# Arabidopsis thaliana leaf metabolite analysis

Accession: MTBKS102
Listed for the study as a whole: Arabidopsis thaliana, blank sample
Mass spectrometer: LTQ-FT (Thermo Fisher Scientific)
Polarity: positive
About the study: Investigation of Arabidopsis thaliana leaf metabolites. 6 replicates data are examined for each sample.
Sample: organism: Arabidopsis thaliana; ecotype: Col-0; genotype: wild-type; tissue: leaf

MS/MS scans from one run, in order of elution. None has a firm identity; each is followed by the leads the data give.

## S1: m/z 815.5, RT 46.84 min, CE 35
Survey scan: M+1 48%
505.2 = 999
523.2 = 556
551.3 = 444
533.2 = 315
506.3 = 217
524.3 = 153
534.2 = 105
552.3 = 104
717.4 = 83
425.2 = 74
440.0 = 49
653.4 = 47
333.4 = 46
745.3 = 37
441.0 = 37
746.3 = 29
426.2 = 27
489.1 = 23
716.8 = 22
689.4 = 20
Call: Best ion formula, uncertain: C43H68NaO13+. The call may need more than this one scan. Confidence 0.62.

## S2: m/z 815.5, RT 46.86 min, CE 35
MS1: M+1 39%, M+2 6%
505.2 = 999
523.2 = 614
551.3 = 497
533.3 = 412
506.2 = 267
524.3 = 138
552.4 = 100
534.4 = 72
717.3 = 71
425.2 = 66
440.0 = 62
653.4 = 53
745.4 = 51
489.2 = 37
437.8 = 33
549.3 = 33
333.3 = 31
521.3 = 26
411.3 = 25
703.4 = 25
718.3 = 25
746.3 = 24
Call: Best ion formula, uncertain: C43H68NaO13+. The call may need more than this one scan.

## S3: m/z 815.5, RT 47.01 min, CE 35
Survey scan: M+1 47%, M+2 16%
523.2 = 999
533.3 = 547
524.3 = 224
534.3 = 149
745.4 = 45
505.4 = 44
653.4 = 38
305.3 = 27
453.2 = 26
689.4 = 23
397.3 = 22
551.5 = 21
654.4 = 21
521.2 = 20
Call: Best ion formula, uncertain: C43H68NaO13+. The call may need more than this one scan. Confidence 0.57.

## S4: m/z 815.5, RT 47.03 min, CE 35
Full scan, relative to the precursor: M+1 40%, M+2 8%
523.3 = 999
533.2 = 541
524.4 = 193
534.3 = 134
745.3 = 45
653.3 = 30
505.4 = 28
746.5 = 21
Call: Best ion formula, uncertain: C43H68NaO13+. The call may need more than this one scan.

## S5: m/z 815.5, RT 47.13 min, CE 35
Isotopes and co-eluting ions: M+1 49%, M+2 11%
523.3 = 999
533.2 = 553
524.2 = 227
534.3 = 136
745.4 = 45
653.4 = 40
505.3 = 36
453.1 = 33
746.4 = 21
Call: Best ion formula, uncertain: C43H68NaO13+. The call may need more than this one scan. Confidence 0.55.

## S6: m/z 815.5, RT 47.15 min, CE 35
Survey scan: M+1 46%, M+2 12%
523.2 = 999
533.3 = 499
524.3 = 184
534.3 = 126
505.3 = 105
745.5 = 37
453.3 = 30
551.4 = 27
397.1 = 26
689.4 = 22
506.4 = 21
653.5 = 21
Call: Best ion formula, uncertain: C43H68NaO13+. The call may need more than this one scan. Confidence 0.58.

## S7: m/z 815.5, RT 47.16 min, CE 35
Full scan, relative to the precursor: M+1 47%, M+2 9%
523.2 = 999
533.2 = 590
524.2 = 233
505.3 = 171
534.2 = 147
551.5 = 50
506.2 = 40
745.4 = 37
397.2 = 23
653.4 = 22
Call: Best ion formula, uncertain: C43H68NaO13+. The call may need more than this one scan. Confidence 0.61.

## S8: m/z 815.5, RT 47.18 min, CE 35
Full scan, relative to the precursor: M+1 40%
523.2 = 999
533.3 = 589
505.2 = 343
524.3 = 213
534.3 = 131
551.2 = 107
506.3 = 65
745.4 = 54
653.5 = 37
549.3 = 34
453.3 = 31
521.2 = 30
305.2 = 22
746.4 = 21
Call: Best ion formula, uncertain: C43H68NaO13+. The call may need more than this one scan. Confidence 0.65.

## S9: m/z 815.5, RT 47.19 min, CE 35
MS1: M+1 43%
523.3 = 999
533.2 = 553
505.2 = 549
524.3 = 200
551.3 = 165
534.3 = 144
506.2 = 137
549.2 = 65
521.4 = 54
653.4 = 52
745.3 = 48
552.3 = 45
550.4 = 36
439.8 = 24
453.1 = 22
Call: Best ion formula, uncertain: C43H68NaO13+. The call may need more than this one scan. Confidence 0.62.

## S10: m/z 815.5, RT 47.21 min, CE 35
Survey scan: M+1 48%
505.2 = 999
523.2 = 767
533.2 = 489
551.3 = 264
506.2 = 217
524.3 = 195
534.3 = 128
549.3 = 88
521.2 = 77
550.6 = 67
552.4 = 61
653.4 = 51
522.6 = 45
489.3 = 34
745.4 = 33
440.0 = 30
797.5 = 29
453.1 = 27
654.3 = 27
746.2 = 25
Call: Best ion formula, uncertain: C43H68NaO13+. The call may need more than this one scan. Confidence 0.61.

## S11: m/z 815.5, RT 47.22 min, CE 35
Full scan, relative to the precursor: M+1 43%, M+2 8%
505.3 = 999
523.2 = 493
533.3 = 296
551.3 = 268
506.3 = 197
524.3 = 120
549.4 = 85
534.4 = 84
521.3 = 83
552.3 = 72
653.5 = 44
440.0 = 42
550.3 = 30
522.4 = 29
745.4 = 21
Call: Best ion formula, uncertain: C43H68NaO13+. The call may need more than this one scan. Confidence 0.63.

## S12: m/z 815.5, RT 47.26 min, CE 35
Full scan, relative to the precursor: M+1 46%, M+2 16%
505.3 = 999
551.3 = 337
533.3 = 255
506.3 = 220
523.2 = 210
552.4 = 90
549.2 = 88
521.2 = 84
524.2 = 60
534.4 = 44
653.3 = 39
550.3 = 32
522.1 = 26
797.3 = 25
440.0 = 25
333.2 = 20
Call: Best ion formula, uncertain: C43H68NaO13+. The call may need more than this one scan. Confidence 0.64.

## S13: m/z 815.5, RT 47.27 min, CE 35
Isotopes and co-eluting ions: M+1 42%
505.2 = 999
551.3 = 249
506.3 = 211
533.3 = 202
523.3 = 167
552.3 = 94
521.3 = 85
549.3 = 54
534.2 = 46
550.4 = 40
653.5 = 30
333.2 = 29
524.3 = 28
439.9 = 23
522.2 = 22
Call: Best ion formula, uncertain: C43H68NaO13+. The call may need more than this one scan.

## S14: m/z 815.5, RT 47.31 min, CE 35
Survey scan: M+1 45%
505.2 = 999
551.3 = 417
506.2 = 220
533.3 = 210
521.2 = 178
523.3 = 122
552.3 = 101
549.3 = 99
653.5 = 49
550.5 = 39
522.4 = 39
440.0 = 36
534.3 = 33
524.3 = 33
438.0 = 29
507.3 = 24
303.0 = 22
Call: Best ion formula, uncertain: C43H68NaO13+. The call may need more than this one scan. Confidence 0.64.

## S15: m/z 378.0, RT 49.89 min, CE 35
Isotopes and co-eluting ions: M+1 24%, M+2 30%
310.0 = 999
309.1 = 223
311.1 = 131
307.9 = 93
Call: Reads as inorganic or metal-containing ion. A better scan would help confirm this. Confidence 0.78.
